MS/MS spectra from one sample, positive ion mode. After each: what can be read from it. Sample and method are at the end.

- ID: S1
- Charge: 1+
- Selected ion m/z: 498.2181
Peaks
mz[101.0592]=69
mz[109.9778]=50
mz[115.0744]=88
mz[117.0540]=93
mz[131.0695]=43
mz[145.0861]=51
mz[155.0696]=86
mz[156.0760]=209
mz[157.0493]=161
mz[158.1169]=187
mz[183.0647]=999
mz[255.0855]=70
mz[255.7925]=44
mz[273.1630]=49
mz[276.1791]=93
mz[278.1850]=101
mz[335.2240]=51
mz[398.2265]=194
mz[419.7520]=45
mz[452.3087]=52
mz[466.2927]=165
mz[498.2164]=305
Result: Fragments with one fitting formula: 158.1169 C8H16NO2+, 156.0760 C6H10N3O2+, 155.0696 C8H11O3+, 117.0540 C5H9O3+, 115.0744 C6H11O2+, 101.0592 C5H9O2+. Observed at 5.7 min.

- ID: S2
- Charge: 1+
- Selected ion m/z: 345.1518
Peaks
mz[99.0435]=9 = C5H7O2+
mz[151.0749]=5 = C9H11O2+
mz[154.1585]=9
mz[273.1666]=33 = C12H26NaO5+ loss of C2O3
mz[274.1698]=6
mz[345.1506]=999 = precursor
Result: Best ion formula, uncertain: C14H26NaO8+. This scan alone may not settle the call. Confidence 0.76. Observed at 5.0 min.

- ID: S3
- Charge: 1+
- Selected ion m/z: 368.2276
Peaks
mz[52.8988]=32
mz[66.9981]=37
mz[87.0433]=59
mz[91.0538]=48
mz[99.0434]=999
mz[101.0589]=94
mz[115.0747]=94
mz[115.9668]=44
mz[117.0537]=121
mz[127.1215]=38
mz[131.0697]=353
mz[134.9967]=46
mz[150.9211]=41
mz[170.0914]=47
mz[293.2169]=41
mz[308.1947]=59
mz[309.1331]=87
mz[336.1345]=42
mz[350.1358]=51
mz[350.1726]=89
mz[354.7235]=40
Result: Formula candidates: C16H34NO8+ (score 0.68, explains 51%). The first would be C16H30O8 as [M+NH4]+. If C16H34NO8+: assigned ions: 131.0697 C6H11O3+, 117.0537 C5H9O3+, 115.0747 C6H11O2+, 101.0589 C5H9O2+, 99.0434 C5H7O2+, 91.0538 C7H7+, 87.0433 C4H7O2+. Observed at 5.0 min.

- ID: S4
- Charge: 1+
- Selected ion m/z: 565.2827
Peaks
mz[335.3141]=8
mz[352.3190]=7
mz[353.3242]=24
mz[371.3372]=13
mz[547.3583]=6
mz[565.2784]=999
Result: Composition C24H46NaO13+; not identified further. Another ion of the same compound would help confirm this. Observed at 5.8 min.

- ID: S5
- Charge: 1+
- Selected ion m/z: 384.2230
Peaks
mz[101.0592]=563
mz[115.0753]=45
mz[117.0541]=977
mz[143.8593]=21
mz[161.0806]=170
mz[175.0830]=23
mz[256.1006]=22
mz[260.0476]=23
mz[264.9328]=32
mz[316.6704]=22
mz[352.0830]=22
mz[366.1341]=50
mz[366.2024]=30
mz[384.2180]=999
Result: Formula candidates: C16H34NO9+ (score 0.54, explains 59%). If C16H34NO9+: main product ions: 161.0806 C7H13O4+, 117.0541 C5H9O3+, 115.0753 C6H11O2+, 101.0592 C5H9O2+. Observed at 5.2 min.

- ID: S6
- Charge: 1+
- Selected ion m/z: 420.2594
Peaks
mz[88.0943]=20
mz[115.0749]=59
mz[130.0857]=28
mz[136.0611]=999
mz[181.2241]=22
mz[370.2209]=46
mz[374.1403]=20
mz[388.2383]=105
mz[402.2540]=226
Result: Fragments with one fitting formula: 136.0611 C5H6N5+, 115.0749 C6H11O2+. Observed at 6.0 min.

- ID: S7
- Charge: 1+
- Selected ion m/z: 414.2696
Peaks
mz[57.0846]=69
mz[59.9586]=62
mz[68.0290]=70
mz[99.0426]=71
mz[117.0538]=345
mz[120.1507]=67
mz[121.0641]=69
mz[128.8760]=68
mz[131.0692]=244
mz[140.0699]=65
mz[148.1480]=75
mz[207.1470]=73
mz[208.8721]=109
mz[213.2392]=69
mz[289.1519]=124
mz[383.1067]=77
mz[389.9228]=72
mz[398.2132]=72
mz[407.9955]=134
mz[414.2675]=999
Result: Composition C18H40NO9+; not identified further. This scan alone may not settle the call. Observed at 5.2 min.

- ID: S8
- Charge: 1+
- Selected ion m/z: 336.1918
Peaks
mz[115.0746]=164 = C6H11O2+
mz[124.1113]=183 = C8H14N+
mz[147.0539]=83 = C8H7N2O+
mz[167.0937]=120 = C9H13NO2+•
mz[180.0874]=75 = C9H12N2O2+•
mz[183.1117]=87 = C9H15N2O2+
mz[195.1112]=77 = C10H15N2O2+
mz[197.0916]=249 = C9H13N2O3+
mz[212.1167]=136
mz[233.1278]=134 = C13H17N2O2+
mz[273.1590]=150 = C16H21N2O2+ loss of CH5NO2
mz[274.1664]=326 = C16H22N2O2+•
mz[275.1742]=212 = C16H23N2O2+ loss of CH3NO2
mz[287.1358]=77
mz[291.1691]=300 = C16H23N2O3+ loss of CH3NO
mz[301.1527]=139 = C17H21N2O3+ loss of H2O + NH3
mz[304.1571]=124
mz[304.1895]=326
mz[318.1792]=632 = C17H24N3O3+ loss of H2O
mz[319.1595]=238
mz[319.1953]=128
mz[336.1910]=999 = precursor
Result: C17H26N3O4+; most likely C17H25N3O4 as [M+H]+. No structure assigned. Confidence 0.81. Observed at 5.8 min.

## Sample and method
Source given for the study: environmental samples
MS platform: LTQ Orbitrap Elite
Study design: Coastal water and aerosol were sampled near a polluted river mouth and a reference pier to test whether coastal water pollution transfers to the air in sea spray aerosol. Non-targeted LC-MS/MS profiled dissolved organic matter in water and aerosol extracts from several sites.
Latitude and longitude as deposited: 32.55 N, 117.08 W
Extract: PPL solid-phase extraction
Material: seawater or river water
Method: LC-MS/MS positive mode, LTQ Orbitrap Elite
Setting: river water (Tijuana River)
Site: Tijuana River
Title: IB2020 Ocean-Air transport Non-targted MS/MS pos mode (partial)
